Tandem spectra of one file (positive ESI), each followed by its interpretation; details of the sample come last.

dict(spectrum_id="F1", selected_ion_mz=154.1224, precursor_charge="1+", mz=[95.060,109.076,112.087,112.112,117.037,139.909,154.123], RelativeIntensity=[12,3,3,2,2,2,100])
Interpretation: Ion formula probably C9H16NO+. Retention 567 s.

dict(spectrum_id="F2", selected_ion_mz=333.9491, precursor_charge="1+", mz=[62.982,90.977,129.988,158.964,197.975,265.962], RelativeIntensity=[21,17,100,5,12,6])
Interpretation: Reads as inorganic or metal-containing ion. (p = 0.80). Retention 561 s.

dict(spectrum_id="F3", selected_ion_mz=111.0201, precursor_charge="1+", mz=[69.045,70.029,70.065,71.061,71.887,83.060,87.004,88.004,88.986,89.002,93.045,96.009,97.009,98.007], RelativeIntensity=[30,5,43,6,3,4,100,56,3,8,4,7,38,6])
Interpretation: No confident formula. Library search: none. Retention 564 s.

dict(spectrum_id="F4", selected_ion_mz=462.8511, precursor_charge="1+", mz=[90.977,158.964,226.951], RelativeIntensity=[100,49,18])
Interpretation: Reads as salt cluster ion (C4H8O10Cl2Na6K+). (p = 0.87). Retention 570 s.

dict(spectrum_id="F5", selected_ion_mz=444.3314, precursor_charge="1+", mz=[57.070,60.056,89.060,90.977,121.065,133.086,158.964,165.091,209.118,226.952,233.190,277.216,315.180,427.306], RelativeIntensity=[38,12,93,30,69,64,19,45,14,19,17,17,100,33], label=["C4H9+","","","","C8H9O+","","","C10H13O2+","C12H17O3+","","C16H25O+","","C16H27O6+","C24H43O6+ loss of NH3"])
Interpretation: Likely CC(C)(C)CC(C)(C)c1ccc(OCCOCCOCCOCCOCCO)cc1 (C24H42O6, [M+NH4]+). Class: Benzene and substituted derivatives. (p = 0.76). Retention 563 s.
Structure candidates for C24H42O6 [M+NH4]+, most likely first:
CC(C)(C)CC(C)(C)c1ccc(OCCOCCOCCOCCOCCO)cc1: 76%
something else: 24%

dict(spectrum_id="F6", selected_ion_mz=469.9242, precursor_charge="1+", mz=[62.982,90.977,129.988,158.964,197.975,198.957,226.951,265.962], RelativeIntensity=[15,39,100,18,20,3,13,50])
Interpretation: Reads as inorganic or metal-containing ion. (p = 0.80). Retention 564 s.

dict(spectrum_id="F7", selected_ion_mz=194.1173, precursor_charge="1+", mz=[58.066,59.950,89.060,107.049,135.044,149.060,153.094,154.123,194.117], RelativeIntensity=[16,1,3,2,47,2,1,2,100], label=["C3H8N+","","","","C8H7O2+ loss of C3H9N","C9H9O2+ loss of C2H7N","","","C11H16NO2+ (precursor)"])
Interpretation: Tentatively (4-carboxyphenyl)methyl-trimethylazanium, C[N+](C)(C)Cc1ccc(C(=O)O)cc1 (C11H16NO2, [M]+). (p = 0.57). Retention 568 s.
Structure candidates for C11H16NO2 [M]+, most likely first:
(4-carboxyphenyl)methyl-trimethylazanium, C[N+](C)(C)Cc1ccc(C(=O)O)cc1: 57%
(3-carboxyphenyl)methyl-trimethylazanium, C[N+](C)(C)Cc1cccc(C(=O)O)c1: 6%
something else: 37%

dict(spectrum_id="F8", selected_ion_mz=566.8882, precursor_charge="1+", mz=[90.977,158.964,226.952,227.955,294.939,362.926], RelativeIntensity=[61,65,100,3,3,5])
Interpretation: Reads as inorganic or metal-containing ion. (p = 0.80). Retention 566 s.

dict(spectrum_id="F9", selected_ion_mz=171.1490, precursor_charge="1+", mz=[55.055,62.982,72.045,83.085,89.071,103.954,129.988,130.061,130.159,140.053,154.123,171.149], RelativeIntensity=[3,78,54,13,76,2,19,8,3,11,8,100], label=["C4H7+","","C3H6NO+ loss of C6H13N","C6H11+ loss of C3H8N2O","C3H9N2O+ loss of C6H10","","","","","","C9H16NO+ loss of NH3","C9H19N2O+ (precursor)"])
Interpretation: Ion C9H19N2O+, likely [M+H]+ of C9H18N2O; structure open. (p = 0.95). Retention 569 s.
Structure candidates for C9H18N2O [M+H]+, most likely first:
3-Cyclohexyl-1,1-dimethylurea, CN(C)C(=O)NC1CCCCC1: 24%
something else: 76%

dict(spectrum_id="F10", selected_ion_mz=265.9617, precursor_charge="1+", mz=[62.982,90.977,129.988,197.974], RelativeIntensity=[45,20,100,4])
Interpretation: Reads as inorganic or metal-containing ion. (p = 0.80). Retention 568 s.

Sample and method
Species: Homo sapiens
Mass spectrometer: Q Exactive
Study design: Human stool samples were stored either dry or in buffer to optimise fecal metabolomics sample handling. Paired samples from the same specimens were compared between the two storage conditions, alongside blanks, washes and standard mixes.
Material: stool
Method: C18 RP UHPLC positive, Q Exactive
Treatment: stored in buffer
Title: Neurogerm Core buffer-stored samples.
Keywords: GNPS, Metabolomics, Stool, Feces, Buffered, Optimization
